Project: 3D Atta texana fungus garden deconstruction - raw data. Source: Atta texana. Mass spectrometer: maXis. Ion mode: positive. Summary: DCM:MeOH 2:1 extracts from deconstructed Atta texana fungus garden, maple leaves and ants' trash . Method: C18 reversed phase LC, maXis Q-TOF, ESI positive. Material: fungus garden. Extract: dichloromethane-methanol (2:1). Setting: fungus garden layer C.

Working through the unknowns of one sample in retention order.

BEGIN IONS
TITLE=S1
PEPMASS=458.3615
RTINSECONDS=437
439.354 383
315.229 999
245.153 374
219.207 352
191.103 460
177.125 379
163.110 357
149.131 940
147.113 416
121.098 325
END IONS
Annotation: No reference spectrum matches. No confident formula.

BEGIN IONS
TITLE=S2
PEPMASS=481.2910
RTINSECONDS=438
481.291 999 precursor
357.228 28
356.227 163
355.222 684 C21H32NaO3+
END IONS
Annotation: C28H42NaO5+; most likely C28H42O5 as [M+Na]+. No structure assigned. This scan alone may not settle the call. Estimated probability 0.78.
Structure candidates for C28H42O5 [M+Na]+, most likely first: Chaxine B, CC(C)C(C)C=CC(C)C1CCC2C(=CC(=O)OC3(C)CCC(O)CC3=O)C(=O)CCC21C: 0.30; CC(C)C(C)C=CC(C)C1CCC2C(=CC(=O)OC3CCC(C)(O)C(=O)C3)C(=O)CCC21C: 0.03; none of these: 0.67

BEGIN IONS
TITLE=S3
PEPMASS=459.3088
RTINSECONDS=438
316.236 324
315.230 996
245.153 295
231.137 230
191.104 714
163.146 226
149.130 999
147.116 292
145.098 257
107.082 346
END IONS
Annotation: Best ion formula, uncertain: C28H43O5+. This scan alone may not settle the call. Much of the strong signal is not assigned to this ion.

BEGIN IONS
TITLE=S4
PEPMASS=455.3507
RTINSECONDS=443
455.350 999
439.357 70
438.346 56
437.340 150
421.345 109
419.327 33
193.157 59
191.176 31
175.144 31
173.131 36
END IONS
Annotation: The ion is C30H47O3+. This scan alone may not settle the call.

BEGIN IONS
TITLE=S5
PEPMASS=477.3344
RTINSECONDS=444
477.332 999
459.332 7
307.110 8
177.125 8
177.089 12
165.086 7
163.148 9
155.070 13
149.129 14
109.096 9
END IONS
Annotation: Best ion formula, uncertain: C30H46NaO3+. This scan alone may not settle the call.

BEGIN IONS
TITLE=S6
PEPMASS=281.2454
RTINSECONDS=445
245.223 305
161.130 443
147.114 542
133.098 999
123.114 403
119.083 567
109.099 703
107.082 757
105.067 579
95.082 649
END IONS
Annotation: Best ion formula, uncertain: C18H33O2+. This scan alone may not settle the call. Much of the strong signal is not assigned to this ion.

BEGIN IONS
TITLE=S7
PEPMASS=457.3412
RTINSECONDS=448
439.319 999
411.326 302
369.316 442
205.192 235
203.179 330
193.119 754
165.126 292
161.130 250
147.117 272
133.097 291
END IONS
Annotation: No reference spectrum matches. No confident formula. Fragments with one fitting formula: 147.117 C11H15+, 133.097 C5H13N2O2+.

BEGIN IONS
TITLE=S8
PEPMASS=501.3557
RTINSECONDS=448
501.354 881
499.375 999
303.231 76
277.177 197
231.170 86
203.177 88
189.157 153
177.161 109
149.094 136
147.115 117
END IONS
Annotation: Best ion formula, uncertain: C31H49O5+. This scan alone may not settle the call.

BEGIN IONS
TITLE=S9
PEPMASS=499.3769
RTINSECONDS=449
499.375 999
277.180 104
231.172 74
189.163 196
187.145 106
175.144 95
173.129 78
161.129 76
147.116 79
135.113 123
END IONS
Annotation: The ion is C32H51O4+. This scan alone may not settle the call.

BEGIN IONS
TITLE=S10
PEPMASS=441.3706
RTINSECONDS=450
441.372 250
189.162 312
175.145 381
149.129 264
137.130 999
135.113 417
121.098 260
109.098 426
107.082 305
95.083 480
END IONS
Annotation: The ion is C30H49O2+. This scan alone may not settle the call. Much of the strong signal is not assigned to this ion.

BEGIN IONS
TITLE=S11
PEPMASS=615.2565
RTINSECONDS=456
613.449 102
613.407 50
540.242 415
539.242 999
510.201 78
131.086 43 C10H11+
119.083 60
END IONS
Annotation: Best ion formula, uncertain: C34H40NaO9+. Estimated probability 0.66.
Structure candidates for C34H40O9 [M+Na]+, most likely first: COc1cc(CC2CC#CC3CCCC34CCC(C4)Oc3cc(cc(O)c3O)C3CC(OC(=O)CO)CC2O3)ccc1O (in silico): 0.17; none of these: 0.83

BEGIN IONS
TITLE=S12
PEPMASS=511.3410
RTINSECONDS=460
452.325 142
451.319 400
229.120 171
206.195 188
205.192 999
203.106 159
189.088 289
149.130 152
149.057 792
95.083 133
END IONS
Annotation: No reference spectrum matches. No confident formula. Mass differences fit C2H4O2 to 451.319.

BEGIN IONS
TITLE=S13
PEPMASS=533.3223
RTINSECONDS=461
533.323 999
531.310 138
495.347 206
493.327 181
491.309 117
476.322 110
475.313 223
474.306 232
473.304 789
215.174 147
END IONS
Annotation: Best ion formula, uncertain: C32H46NaO5+.

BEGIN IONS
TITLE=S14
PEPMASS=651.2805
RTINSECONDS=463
651.279 999 precursor
635.290 87
594.268 69
593.273 251 C35H37N4O5+ loss of C2H2O2
592.263 122
591.257 229 C35H35N4O5+ loss of C2H4O2
540.240 92
539.239 172 C32H33N3O5+•
461.239 55
459.215 56
END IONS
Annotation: Best ion formula, uncertain: C37H39N4O7+. This scan alone may not settle the call. Estimated probability 0.80.

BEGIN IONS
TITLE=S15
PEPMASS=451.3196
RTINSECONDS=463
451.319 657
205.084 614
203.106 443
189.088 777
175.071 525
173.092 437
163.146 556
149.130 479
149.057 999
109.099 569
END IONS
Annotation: Best ion formula, uncertain: C30H43O3+. This scan alone may not settle the call. Much of the strong signal is not assigned to this ion.

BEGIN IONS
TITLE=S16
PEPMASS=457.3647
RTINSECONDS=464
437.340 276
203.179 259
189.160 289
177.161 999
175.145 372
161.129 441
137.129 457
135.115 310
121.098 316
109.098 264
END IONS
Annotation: Best ion formula, uncertain: C30H49O3+. Much of the strong signal is not assigned to this ion.

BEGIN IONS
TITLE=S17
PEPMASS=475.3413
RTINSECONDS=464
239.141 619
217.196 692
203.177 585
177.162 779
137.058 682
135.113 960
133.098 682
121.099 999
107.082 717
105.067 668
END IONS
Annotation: Best ion formula, uncertain: C29H47O5+. This scan alone may not settle the call. Much of the strong signal is not assigned to this ion.

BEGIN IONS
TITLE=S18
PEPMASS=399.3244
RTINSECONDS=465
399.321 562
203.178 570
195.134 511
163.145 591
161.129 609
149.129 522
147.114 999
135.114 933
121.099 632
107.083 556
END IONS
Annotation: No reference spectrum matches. No confident formula. Fragments with one fitting formula: 161.129 C7H17N2O2+.

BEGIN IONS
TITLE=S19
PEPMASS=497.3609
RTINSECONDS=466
494.352 92
420.332 354
419.329 999 C30H43O+ loss of C2H6O3
231.142 93
217.198 96
217.121 292 C14H17O2+
200.113 163
199.109 450
175.108 113
149.126 91
END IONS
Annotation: The ion is C32H49O4+. This scan alone may not settle the call. Estimated probability 0.95.

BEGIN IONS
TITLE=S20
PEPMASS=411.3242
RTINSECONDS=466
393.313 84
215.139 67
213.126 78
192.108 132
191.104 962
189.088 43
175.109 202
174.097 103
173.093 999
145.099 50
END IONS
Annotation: The ion is C28H43O2+. This scan alone may not settle the call. Much of the strong signal is not assigned to this ion.

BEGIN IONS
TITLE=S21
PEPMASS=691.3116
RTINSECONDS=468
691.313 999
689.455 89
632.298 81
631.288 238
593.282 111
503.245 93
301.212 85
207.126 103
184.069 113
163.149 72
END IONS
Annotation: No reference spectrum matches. No confident formula.

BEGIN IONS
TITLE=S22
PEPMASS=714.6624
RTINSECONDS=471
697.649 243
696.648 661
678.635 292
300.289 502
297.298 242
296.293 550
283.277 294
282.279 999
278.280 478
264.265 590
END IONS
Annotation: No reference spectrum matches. No confident formula.

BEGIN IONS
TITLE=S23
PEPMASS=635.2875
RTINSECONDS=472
635.286 999 precursor
633.464 86
579.248 52 C35H35N2O6+ loss of C2H4N2
577.269 51 C36H37N2O5+ loss of CH2N2O
576.270 64 C35H36N4O4+•
575.257 151
552.267 46
535.274 72 C35H37NO4+•
411.357 39
147.115 37
END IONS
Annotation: Best ion formula, uncertain: C37H39N4O6+. This scan alone may not settle the call. Estimated probability 0.69.

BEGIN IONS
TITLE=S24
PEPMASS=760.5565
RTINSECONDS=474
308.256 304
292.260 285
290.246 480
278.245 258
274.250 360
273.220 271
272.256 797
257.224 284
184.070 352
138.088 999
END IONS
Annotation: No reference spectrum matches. No confident formula.

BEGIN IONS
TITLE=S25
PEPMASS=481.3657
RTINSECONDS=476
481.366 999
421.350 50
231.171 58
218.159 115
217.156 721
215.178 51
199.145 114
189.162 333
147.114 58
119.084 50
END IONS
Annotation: The ion is C32H49O3+. This scan alone may not settle the call. Much of the strong signal is not assigned to this ion.

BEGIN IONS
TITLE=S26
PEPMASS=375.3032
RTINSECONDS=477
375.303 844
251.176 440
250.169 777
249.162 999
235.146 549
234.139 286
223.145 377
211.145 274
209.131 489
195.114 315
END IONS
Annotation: Best ion formula, uncertain: C28H39+. This scan alone may not settle the call.

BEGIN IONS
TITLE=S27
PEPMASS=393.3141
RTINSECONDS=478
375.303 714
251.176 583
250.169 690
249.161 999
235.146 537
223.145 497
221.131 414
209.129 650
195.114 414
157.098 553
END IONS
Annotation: Best ion formula, uncertain: C28H41O+. This ion alone may not settle the call. Much of the strong signal is not assigned to this ion.

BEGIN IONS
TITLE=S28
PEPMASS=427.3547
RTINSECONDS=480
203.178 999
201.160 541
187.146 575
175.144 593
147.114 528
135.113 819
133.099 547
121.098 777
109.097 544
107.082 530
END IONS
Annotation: Best ion formula, uncertain: C29H47O2+. This scan alone may not settle the call. Much of the strong signal is not assigned to this ion.

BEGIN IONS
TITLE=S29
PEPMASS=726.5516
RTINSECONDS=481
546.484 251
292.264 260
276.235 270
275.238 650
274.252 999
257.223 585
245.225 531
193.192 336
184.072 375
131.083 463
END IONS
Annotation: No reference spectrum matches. No confident formula.

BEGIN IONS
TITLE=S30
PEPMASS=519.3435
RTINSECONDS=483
519.344 878 precursor
461.334 76
460.325 358
459.321 999 C30H44NaO2+ loss of C2H4O2
423.358 52
219.208 54
205.192 70
205.156 52 C12H22NaO+
149.092 53
109.100 68
END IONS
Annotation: Best ion formula, uncertain: C32H48NaO4+. This ion alone may not settle the call. Estimated probability 0.88.
